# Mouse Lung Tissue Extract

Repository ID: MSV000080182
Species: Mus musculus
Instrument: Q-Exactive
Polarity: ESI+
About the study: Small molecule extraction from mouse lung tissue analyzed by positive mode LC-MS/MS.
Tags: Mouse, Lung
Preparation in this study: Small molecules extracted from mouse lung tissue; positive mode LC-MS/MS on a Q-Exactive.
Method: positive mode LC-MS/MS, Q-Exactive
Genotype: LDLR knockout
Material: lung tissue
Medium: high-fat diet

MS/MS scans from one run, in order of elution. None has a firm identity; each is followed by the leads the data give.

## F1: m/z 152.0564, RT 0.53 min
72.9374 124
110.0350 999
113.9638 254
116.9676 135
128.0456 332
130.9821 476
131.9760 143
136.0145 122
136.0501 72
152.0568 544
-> The ion is C5H6N5O+. A better scan would help confirm this. Some main peaks are unassigned, so the spectrum may be mixed.

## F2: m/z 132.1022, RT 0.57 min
69.0702 32
74.0239 142 C2H4NO2+
86.0965 999 C5H12N+
87.0997 70
88.0393 100 C3H6NO2+
90.0549 373 C3H8NO2+
90.9032 31
103.0542 32
-> Tentatively Leucine, CC(C)CC(N)C(=O)O or a related isomer (C6H13NO2, [M+H]+). Likely class: Carboxylic acids and derivatives.
Candidates for C6H13NO2 [M+H]+, with the chance of each: Leucine, CC(C)CC(N)C(=O)O, p=63%; Isoleucine, CCC(C)C(N)C(=O)O, p=5%; not listed, p=32%

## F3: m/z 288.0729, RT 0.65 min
85.0285 160 C4H5O2+
97.0285 195 C5H5O2+
126.0221 999 C2H8NO3S+
138.0222 285 C3H8NO3S+
162.9766 210
168.0326 340 C4H10NO4S+
204.0328 143 C7H10NO4S+
208.9825 150
252.0532 318 C8H14NO6S+
270.0637 331 C8H16NO7S+
-> C8H18NO8S+; most likely C8H17NO8S as [M+H]+. No structure assigned. A better scan would help confirm this.
Candidates for C8H17NO8S [M+H]+, with the chance of each: O=C(CNCCS(=O)(=O)O)C(O)C(O)C(O)CO, p=17%; O=CC(NCCS(=O)(=O)O)C(O)C(O)C(O)CO (in silico), p=9%; not listed, p=74%

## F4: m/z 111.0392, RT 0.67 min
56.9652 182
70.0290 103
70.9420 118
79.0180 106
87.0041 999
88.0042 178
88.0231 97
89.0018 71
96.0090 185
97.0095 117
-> Formula: undetermined. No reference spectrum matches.

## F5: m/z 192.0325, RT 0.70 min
56.0499 210 C3H6N+
86.0059 276 C3H4NS+
88.0392 200 C3H6NO2+
132.0116 501 C4H6NO2S+
135.0442 138
136.0620 703
146.0271 999 C5H8NO2S+
164.9848 191
170.0676 148
188.9249 524
-> Tentatively 2-(carboxymethyl)-1,3-thiazolidine-4-carboxylic acid, O=C(O)CC1NC(C(=O)O)CS1 (C6H9NO4S, [M+H]+).
Candidates for C6H9NO4S [M+H]+, with the chance of each: 2-(carboxymethyl)-1,3-thiazolidine-4-carboxylic acid, O=C(O)CC1NC(C(=O)O)CS1, p=55%; not listed, p=45%

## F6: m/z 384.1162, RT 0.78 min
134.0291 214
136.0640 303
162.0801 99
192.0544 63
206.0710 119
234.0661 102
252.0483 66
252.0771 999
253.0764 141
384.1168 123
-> [M+H]+ of C14H17N5O8: S-N6-succinyladenosine, O=C(O)CC(Nc1ncnc2c1ncn2C1OC(CO)C(O)C1O)C(=O)O. Some main peaks are unassigned, so the spectrum may be mixed.

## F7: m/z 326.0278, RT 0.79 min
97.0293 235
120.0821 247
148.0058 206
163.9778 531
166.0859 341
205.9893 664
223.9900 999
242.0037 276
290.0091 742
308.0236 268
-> Reads as metal adduct ion.

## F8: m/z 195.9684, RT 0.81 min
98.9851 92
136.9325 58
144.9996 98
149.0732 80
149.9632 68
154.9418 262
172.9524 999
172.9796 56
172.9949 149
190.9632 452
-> Reads as inorganic or metal-containing ion.

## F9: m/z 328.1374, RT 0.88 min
85.0293 233 C4H5O2+
120.0810 985 C8H10N+
144.0819 169 C10H10N+
162.0913 620 C10H12NO+
166.0864 999 C9H12NO2+
188.0731 323
208.0974 433 C11H14NO3+
264.1273 274
292.1175 363 C15H18NO5+
310.1329 330
-> C15H22NO7+; most likely C15H21NO7 as [M+H]+. No structure assigned.
Candidates for C15H21NO7 [M+H]+, with the chance of each: O=C(O)C(Cc1ccccc1)NC1OC(CO)C(O)C(O)C1O (in silico), p=15%; O=CC(NC(Cc1ccccc1)C(=O)O)C(O)C(O)C(O)CO, p=3%; not listed, p=82%

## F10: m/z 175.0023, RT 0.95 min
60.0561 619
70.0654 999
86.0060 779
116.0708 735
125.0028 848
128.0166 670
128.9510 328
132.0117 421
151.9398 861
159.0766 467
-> Formula: undetermined. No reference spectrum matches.

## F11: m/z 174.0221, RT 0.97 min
60.0561 212
70.0654 274 C4H8N+
86.0060 958 C3H4NS+
116.0707 210
128.0166 999 C5H6NOS+
132.0116 485 C4H6NO2S+
149.9405 166
150.0142 168
151.9398 290
174.0220 594 C6H8NO3S+ precursor
-> C6H8NO3S+; most likely C6H7NO3S as [M+H]+. No structure assigned.
Candidates for C6H7NO3S [M+H]+, with the chance of each: CC(=O)C1=NC(C(=O)O)CS1 (in silico), p=13%; 7-oxo-4-thia-1-azabicyclo[3.2.0]heptane-3-carboxylic acid, O=C(O)C1CN2C(=O)CC2S1, p=9%; 7-oxo-4-thia-1-azabicyclo[3.2.0]heptane-2-carboxylic acid, O=C(O)C1CSC2CC(=O)N21, p=9%; 7-oxo-3-thia-1-azabicyclo[3.2.0]heptane-2-carboxylic acid, O=C(O)C1SCC2CC(=O)N21, p=5%; not listed, p=64%

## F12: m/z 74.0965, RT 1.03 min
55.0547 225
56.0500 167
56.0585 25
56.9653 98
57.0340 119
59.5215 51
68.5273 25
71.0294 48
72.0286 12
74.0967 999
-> Best ion formula, uncertain: C4H12N+.

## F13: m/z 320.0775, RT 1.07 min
128.9824 42
136.0637 61 C7H8N2O+•
154.0623 43
158.0460 163 C7H4N5+
162.0777 43 C7H8N5+
292.9255 51
320.0782 999 C11H15N5NaO3S+ precursor
-> Tentatively 5'-methylthioadenosine, CSCC1OC(n2cnc3c(N)ncnc32)C(O)C1O (C11H15N5O3S, [M+Na]+). A better scan would help confirm this.
Candidates for C11H15N5O3S [M+Na]+, with the chance of each: 5'-methylthioadenosine, CSCC1OC(n2cnc3c(N)ncnc32)C(O)C1O, p=50%; CSC1C(O)C(CO)OC1n1cnc2c(N)ncnc21, p=3%; not listed, p=47%

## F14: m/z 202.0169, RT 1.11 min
85.0283 61 C4H5O2+
112.1122 358
129.1387 482
129.9960 132 C4H4NO2S+
148.9768 56
172.0063 352 C6H6NO3S+
173.9857 330 C5H4NO4S+
184.0064 590 C7H6NO3S+
185.0098 60
202.0171 999 C7H8NO4S+ precursor
-> Best ion formula, uncertain: C7H8NO4S+.

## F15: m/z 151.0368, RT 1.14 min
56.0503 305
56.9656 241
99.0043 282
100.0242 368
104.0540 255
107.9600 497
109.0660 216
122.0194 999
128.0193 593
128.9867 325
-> Formula: undetermined. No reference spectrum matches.
